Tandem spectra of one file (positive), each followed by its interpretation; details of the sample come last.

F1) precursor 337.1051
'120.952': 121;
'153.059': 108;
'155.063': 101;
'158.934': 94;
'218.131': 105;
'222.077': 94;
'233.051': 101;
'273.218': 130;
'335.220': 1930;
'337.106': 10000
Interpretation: Best ion formula, uncertain: C18H18NaO5+. This scan alone may not settle the call. Eluted at 272 s.

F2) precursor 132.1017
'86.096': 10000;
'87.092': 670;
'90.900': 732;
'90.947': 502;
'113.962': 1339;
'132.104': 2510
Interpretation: [M+H]+ of C6H13NO2; a weak lead is Leucine, CC(C)CC(N)C(=O)O or something close to it. Likely class: Carboxylic acids and derivatives. Eluted at 279 s.
Peak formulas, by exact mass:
- 86.096 C5H12N+ (CH2O2 lost)
Chance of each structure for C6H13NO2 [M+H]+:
- Leucine, CC(C)CC(N)C(=O)O: 60%
- Isoleucine, CCC(C)C(N)C(=O)O: 6%
- something else: 34%

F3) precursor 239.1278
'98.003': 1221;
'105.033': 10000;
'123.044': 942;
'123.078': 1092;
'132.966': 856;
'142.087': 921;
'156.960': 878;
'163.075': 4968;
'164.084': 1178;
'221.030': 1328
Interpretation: C13H19O4+; most likely C13H18O4 as [M+H]+. No structure assigned. Likely class: Benzene and substituted derivatives. Eluted at 267 s.
Peak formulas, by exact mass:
- 105.033 C7H5O+
- 123.044 C7H7O2+
- 163.075 C10H11O2+ (C3H8O2 lost)
- 164.084 C10H12O2+•
Chance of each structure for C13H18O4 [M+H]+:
- 2-(2-hydroxypropoxy)propyl benzoate, CC(O)COC(C)COC(=O)c1ccccc1: 5%
- 4-(2-hydroxyethoxy)butyl benzoate, O=C(OCCCCOCCO)c1ccccc1: 4%
- (2,4-dihydroxy-3-methylpentyl) benzoate, CC(O)C(C)C(O)COC(=O)c1ccccc1: 3%
- something else: 88%

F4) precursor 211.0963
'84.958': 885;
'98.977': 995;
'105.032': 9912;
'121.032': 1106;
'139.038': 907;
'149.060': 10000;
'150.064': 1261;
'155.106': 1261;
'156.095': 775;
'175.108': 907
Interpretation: Composition C11H15O4+; not identified further. This scan alone may not settle the call. Eluted at 273 s.

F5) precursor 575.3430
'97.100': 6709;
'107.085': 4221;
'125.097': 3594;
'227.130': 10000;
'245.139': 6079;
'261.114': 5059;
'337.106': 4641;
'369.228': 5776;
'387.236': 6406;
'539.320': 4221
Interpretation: Best ion formula, uncertain: C29H51O11+. This scan alone may not settle the call. Eluted at 265 s.

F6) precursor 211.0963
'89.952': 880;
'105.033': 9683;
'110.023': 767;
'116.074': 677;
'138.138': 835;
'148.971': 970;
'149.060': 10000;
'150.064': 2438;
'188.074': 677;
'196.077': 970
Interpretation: [M+H]+ of C11H14O4, probably 2-(2-Hydroxyethoxy)ethyl benzoate, O=C(OCCOCCO)c1ccccc1. Likely class: Benzene and substituted derivatives. This scan alone may not settle the call. Eluted at 267 s.
Peak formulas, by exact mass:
- 105.033 C7H5O+ benzoyl
- 149.060 C9H9O2+ (piece *CCOC(=O)c1ccccc1)
Chance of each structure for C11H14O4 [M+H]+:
- 2-(2-Hydroxyethoxy)ethyl benzoate, O=C(OCCOCCO)c1ccccc1: 77%
- something else: 23%

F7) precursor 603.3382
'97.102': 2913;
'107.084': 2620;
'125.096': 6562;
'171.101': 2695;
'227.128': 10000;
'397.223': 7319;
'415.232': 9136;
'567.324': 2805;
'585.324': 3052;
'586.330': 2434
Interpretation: Best ion formula, uncertain: C30H51O12+. Eluted at 270 s.
Peak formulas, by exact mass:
- 97.102 C7H13+
- 125.096 C8H13O+
- 171.101 C9H15O3+
- 227.128 C12H19O4+
- 415.232 C21H35O8+
- 585.324 C30H49O11+ (H2O lost)

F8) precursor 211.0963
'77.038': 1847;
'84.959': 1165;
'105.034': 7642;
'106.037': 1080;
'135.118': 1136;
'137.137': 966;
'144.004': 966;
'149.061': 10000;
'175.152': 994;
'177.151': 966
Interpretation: Best ion formula, uncertain: C11H15O4+. Eluted at 268 s.

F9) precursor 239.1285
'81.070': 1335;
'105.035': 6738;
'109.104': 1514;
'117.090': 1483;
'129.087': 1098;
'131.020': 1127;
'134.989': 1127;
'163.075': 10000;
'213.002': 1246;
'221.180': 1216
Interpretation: Best ion formula, uncertain: C13H19O4+. Some main peaks are unassigned, so the spectrum may be mixed. Eluted at 281 s.

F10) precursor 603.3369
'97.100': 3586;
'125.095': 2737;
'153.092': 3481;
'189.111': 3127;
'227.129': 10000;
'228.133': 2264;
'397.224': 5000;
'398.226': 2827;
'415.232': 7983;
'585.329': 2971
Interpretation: Best ion formula, uncertain: C30H51O12+. This scan alone may not settle the call. Eluted at 271 s.

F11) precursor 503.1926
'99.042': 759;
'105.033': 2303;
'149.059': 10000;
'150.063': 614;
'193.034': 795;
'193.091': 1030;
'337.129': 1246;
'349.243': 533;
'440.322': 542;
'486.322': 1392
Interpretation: Best ion formula, uncertain: C27H27N4O6+. Eluted at 295 s.
Peak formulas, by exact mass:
- 105.033 C7H5O+
- 149.059 C9H9O2+
- 337.129 C18H17N4O3+

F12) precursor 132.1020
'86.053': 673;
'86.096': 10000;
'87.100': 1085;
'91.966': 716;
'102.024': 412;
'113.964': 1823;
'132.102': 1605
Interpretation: [M+H]+ of C6H13NO2; a weak lead is Leucine, CC(C)CC(N)C(=O)O or something close to it. Likely class: Carboxylic acids and derivatives. This scan alone may not settle the call. Eluted at 281 s.
Peak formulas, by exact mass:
- 86.096 C5H12N+ (CH2O2 lost)
- 132.102 C6H14NO2+ precursor
Chance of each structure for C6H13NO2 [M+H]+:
- Leucine, CC(C)CC(N)C(=O)O: 56%
- Isoleucine, CCC(C)C(N)C(=O)O: 6%
- something else: 38%

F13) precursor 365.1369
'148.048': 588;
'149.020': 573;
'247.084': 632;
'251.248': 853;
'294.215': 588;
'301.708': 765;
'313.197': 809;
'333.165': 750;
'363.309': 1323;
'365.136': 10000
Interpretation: No confident formula. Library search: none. Eluted at 273 s.

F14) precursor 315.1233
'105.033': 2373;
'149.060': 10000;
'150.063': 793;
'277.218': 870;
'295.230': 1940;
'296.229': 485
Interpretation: [M+H]+ of C18H18O5, probably Diethylene glycol dibenzoate, O=C(OCCOCCOC(=O)c1ccccc1)c1ccccc1. Eluted at 267 s.
Peak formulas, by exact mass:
- 105.033 C7H5O+ benzoyl
- 149.060 C9H9O2+ (piece *CCOC(=O)c1ccccc1)
Chance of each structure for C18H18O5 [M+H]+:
- Diethylene glycol dibenzoate, O=C(OCCOCCOC(=O)c1ccccc1)c1ccccc1: 79%
- something else: 21%

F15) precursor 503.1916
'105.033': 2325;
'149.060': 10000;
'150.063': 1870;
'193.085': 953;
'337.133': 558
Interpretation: C26H31O10+; most likely C26H30O10 as [M+H]+. No structure assigned. This scan alone may not settle the call. Eluted at 294 s.
Peak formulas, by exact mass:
- 105.033 C7H5O+
- 149.060 C9H9O2+
- 193.085 C11H13O3+
Chance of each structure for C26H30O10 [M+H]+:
- O=C(CCC(=O)OCCOCCOC(=O)c1ccccc1)OCCOCCOC(=O)c1ccccc1 (in silico): 12%
- something else: 88%

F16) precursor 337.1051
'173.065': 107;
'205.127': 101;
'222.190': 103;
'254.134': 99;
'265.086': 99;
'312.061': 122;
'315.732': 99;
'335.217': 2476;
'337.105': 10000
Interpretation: Composition C18H18NaO5+; not identified further. This ion alone may not settle the call. Eluted at 274 s.

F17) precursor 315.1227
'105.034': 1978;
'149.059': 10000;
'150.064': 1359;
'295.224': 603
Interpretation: [M+H]+ of C18H18O5; a weak lead is Diethylene glycol dibenzoate, O=C(OCCOCCOC(=O)c1ccccc1)c1ccccc1 or something close to it. This scan alone may not settle the call. Eluted at 266 s.
Peak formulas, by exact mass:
- 105.034 C7H5O+
- 149.059 C9H9O2+
Chance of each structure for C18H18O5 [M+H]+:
- Diethylene glycol dibenzoate, O=C(OCCOCCOC(=O)c1ccccc1)c1ccccc1: 36%
- something else: 64%

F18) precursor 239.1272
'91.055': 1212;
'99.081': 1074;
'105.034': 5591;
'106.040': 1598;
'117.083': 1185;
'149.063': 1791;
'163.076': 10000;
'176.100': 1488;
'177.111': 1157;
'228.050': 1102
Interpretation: C13H19O4+; most likely C13H18O4 as [M+H]+. No structure assigned. Likely class: Benzene and substituted derivatives. This scan alone may not settle the call. Eluted at 268 s.
Peak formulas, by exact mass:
- 91.055 C7H7+
- 99.081 C6H11O+
- 105.034 C7H5O+
- 163.076 C10H11O2+ (C3H8O2 lost)
Chance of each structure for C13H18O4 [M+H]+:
- 1-(2-hydroxypropoxy)propan-2-yl benzoate, CC(O)COCC(C)OC(=O)c1ccccc1: 17%
- 1-(1-hydroxypropan-2-yloxy)propan-2-yl benzoate, CC(CO)OCC(C)OC(=O)c1ccccc1: 8%
- 2-(2-hydroxypropoxy)propyl benzoate, CC(O)COC(C)COC(=O)c1ccccc1: 8%
- 3-(3-hydroxypropoxy)propyl benzoate, O=C(OCCCOCCCO)c1ccccc1: 5%
- 2-(1-hydroxypropan-2-yloxy)propyl benzoate, CC(CO)OC(C)COC(=O)c1ccccc1: 4%
- something else: 58%

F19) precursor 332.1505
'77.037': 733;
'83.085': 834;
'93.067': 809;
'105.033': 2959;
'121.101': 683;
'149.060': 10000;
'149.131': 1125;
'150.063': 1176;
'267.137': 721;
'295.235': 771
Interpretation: Composition C18H22NO5+; not identified further. This scan alone may not settle the call. Eluted at 274 s.
Peak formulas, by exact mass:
- 83.085 C6H11+
- 105.033 C7H5O+
- 121.101 C9H13+
- 149.060 C9H9O2+
- 149.131 C11H17+

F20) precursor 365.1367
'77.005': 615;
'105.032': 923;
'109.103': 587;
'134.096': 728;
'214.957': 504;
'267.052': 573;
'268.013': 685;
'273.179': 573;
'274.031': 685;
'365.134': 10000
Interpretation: Best ion formula, uncertain: C20H22NaO5+. This scan alone may not settle the call. Eluted at 272 s.

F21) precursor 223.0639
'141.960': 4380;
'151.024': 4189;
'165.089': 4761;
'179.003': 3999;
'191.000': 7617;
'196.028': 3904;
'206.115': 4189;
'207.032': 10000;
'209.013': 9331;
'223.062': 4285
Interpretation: Best ion formula, uncertain: C9H19S3+. This scan alone may not settle the call. Some main peaks are unassigned, so the spectrum may be mixed. Eluted at 290 s.

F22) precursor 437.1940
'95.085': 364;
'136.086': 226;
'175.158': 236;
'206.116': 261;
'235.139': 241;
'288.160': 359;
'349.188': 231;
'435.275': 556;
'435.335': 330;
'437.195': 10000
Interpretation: Best ion formula, uncertain: C24H30NaO6+. This scan alone may not settle the call. Eluted at 270 s.

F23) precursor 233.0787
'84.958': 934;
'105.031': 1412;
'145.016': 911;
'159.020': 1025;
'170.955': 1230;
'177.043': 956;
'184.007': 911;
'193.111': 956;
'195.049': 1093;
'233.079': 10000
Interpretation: Best ion formula, uncertain: C11H14NaO4+. This scan alone may not settle the call. Eluted at 295 s.

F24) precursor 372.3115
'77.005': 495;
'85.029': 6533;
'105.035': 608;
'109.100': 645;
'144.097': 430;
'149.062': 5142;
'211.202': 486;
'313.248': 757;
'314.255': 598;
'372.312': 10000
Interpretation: Best ion formula, uncertain: C21H42NO4+. Likely class: Fatty Acyls. Eluted at 289 s.
Peak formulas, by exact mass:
- 85.029 C4H5O2+
- 372.312 C21H42NO4+ precursor

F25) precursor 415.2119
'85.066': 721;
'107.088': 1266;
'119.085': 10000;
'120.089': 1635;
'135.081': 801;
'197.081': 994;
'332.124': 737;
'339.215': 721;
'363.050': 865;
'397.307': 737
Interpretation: Best ion formula, uncertain: C24H31O6+. Eluted at 272 s.
Peak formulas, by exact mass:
- 119.085 C9H11+
- 135.081 C9H11O+
- 197.081 C10H13O4+

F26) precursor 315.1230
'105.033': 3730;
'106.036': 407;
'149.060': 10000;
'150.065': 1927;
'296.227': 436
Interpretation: [M+H]+ of C18H18O5; a weak lead is Diethylene glycol dibenzoate, O=C(OCCOCCOC(=O)c1ccccc1)c1ccccc1 or something close to it. This scan alone may not settle the call. Eluted at 266 s.
Peak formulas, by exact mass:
- 105.033 C7H5O+
- 149.060 C9H9O2+
Chance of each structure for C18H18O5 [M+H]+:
- Diethylene glycol dibenzoate, O=C(OCCOCCOC(=O)c1ccccc1)c1ccccc1: 39%
- something else: 61%

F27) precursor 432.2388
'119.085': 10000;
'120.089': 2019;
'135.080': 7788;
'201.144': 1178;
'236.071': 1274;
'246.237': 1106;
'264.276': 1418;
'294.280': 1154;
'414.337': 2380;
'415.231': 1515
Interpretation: Best ion formula, uncertain: C24H34NO6+. Eluted at 271 s.

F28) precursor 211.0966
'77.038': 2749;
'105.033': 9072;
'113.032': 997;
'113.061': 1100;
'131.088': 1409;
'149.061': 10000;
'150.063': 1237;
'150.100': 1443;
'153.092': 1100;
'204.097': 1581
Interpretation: Composition C11H15O4+; not identified further. This scan alone may not settle the call. Eluted at 268 s.

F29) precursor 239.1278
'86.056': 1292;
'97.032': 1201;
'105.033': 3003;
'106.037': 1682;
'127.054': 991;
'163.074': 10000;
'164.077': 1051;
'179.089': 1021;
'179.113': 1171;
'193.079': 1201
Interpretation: C13H19O4+; most likely C13H18O4 as [M+H]+. No structure assigned. Eluted at 278 s.

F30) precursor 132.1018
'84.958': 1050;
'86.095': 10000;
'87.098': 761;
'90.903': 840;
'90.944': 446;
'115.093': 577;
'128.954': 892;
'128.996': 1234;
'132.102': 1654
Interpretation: Composition C6H14NO2+; not identified further. This scan alone may not settle the call. Eluted at 272 s.

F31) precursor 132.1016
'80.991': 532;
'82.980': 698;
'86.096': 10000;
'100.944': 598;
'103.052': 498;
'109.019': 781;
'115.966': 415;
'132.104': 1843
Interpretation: [M+H]+ of C6H13NO2; a weak lead is Leucine, CC(C)CC(N)C(=O)O or something close to it. Likely class: Carboxylic acids and derivatives. Eluted at 280 s.
Peak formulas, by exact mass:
- 86.096 C5H12N+ (CH2O2 lost)
Chance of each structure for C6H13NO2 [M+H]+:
- Leucine, CC(C)CC(N)C(=O)O: 51%
- Isoleucine, CCC(C)C(N)C(=O)O: 7%
- something else: 42%

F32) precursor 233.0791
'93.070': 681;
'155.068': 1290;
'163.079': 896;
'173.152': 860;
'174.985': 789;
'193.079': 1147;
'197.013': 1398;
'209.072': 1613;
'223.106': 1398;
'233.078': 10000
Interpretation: Best ion formula, uncertain: C11H14NaO4+. This scan alone may not settle the call. Eluted at 290 s.

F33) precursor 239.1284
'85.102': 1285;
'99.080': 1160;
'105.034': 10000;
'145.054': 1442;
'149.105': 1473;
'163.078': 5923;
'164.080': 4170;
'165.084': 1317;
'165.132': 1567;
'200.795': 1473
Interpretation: Composition C13H19O4+; not identified further. This scan alone may not settle the call. Some main peaks are unassigned, so the spectrum may be mixed. Eluted at 266 s.

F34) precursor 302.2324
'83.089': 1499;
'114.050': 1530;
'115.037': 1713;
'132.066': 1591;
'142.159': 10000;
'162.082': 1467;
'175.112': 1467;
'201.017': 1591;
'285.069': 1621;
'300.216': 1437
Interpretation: Best ion formula, uncertain: C16H32NO4+. Some main peaks are unassigned, so the spectrum may be mixed. Eluted at 266 s.

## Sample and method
Species: Homo sapiens
Mass spectrometer: maXis
Study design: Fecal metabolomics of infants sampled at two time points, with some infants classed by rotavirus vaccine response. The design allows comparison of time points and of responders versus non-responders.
Run details: material: stool; extract: ethanol extraction; recent antibiotic use: <1 week
Data set: CMI - UVA Fecal Metabolomics 10.11.2018
